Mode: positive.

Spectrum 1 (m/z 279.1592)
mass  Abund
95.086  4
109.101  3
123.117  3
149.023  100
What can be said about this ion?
[M+H]+ of C16H22O4; a weak lead is Dibutyl phthalate, CCCCOC(=O)c1ccccc1C(=O)OCCCC or something close to it. Likely class: Benzene and substituted derivatives. It comes off at 6.5 min.
Chance of each structure for C16H22O4 [M+H]+: Dibutyl phthalate, CCCCOC(=O)c1ccccc1C(=O)OCCCC, p=52% | Diisobutyl phthalate, CC(C)COC(=O)c1ccccc1C(=O)OCC(C)C, p=7% | MEHP, CCCCC(CC)COC(=O)c1ccccc1C(=O)O, p=5% | other, p=36%
Peak assignments: 149.023: C8H5O3+

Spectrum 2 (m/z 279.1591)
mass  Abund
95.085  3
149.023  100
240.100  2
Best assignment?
[M+H]+ of C16H22O4; a weak lead is Dibutyl phthalate, CCCCOC(=O)c1ccccc1C(=O)OCCCC or something close to it. Likely class: Benzene and substituted derivatives. It comes off at 6.6 min.
Chance of each structure for C16H22O4 [M+H]+: Dibutyl phthalate, CCCCOC(=O)c1ccccc1C(=O)OCCCC, p=52% | Diisobutyl phthalate, CC(C)COC(=O)c1ccccc1C(=O)OCC(C)C, p=7% | MEHP, CCCCC(CC)COC(=O)c1ccccc1C(=O)O, p=5% | other, p=36%
Peak assignments: 149.023: C8H5O3+

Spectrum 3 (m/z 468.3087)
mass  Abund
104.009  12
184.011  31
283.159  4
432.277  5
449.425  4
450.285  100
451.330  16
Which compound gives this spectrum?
Ion formula C22H47NO7P+; adduct and structure open. This scan alone may not settle the call. Some main peaks are unassigned, so the spectrum may be mixed. It comes off at 6.4 min.

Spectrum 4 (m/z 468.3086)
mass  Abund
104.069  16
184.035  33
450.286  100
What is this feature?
Ion formula C22H47NO7P+; adduct and structure open. This scan alone may not settle the call. Some main peaks are unassigned, so the spectrum may be mixed. It comes off at 6.2 min.

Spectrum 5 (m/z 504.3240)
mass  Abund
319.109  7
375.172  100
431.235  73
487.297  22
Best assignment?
Best ion formula, uncertain: C29H47NO4P+. It comes off at 6.2 min.
Chance of each structure for C29H43O4P [M+NH4]+: CC(C)(C)c1cc2c(c(C(C)(C)C)c1)OP(=O)(O)Oc1c(cc(C(C)(C)C)cc1C(C)(C)C)C2, p=47% | other, p=53%
Peak assignments: 487.297: C29H44O4P+ (loss of NH3) | 431.235: C25H36O4P+ (loss of C4H11N) | 375.172: C21H28O4P+ | 319.109: C17H20O4P+

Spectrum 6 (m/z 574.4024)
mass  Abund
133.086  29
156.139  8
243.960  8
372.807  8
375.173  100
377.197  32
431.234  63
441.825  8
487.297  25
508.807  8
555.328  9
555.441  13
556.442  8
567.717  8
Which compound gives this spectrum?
Low-mass fragments fit 156.139 C9H18NO+, 133.086 C6H13O3+. It comes off at 6.3 min.

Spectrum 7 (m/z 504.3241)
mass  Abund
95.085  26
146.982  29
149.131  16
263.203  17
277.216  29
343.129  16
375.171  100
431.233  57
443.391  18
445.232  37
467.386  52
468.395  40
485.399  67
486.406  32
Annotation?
Best ion formula, uncertain: C29H47NO4P+. It comes off at 6.4 min.

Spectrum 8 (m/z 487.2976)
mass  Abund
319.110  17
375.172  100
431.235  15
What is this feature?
[M+H]+ of C29H43O4P; best candidate, uncertain: CC(C)(C)c1cc2c(c(C(C)(C)C)c1)OP(=O)(O)Oc1c(cc(C(C)(C)C)cc1C(C)(C)C)C2. It comes off at 6.3 min.
Chance of each structure for C29H43O4P [M+H]+: CC(C)(C)c1cc2c(c(C(C)(C)C)c1)OP(=O)(O)Oc1c(cc(C(C)(C)C)cc1C(C)(C)C)C2, p=53% | CC(C)(C)c1ccc2c(C(C)(C)C)c1Cc1c(C(C)(C)C)ccc(c1C(C)(C)C)OP(=O)(O)O2, p=4% | COP1(=O)Oc2c(cc(C(C)(C)C)cc2C(C)(C)C)-c2cc(C(C)(C)C)cc(C(C)(C)C)c2O1, p=4% | CC(C)(C)c1cc2c(c(C(C)(C)C)c1)Cc1c(cc(C(C)(C)C)cc1C(C)(C)C)OP(=O)(O)O2, p=4% | other, p=35%
Peak assignments: 431.235: C25H36O4P+ (loss of C4H8) | 375.172: C21H28O4P+ | 319.110: C17H20O4P+

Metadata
Organism or sample type: Homo sapiens
Acquired on: LTQ Velos ETD
Study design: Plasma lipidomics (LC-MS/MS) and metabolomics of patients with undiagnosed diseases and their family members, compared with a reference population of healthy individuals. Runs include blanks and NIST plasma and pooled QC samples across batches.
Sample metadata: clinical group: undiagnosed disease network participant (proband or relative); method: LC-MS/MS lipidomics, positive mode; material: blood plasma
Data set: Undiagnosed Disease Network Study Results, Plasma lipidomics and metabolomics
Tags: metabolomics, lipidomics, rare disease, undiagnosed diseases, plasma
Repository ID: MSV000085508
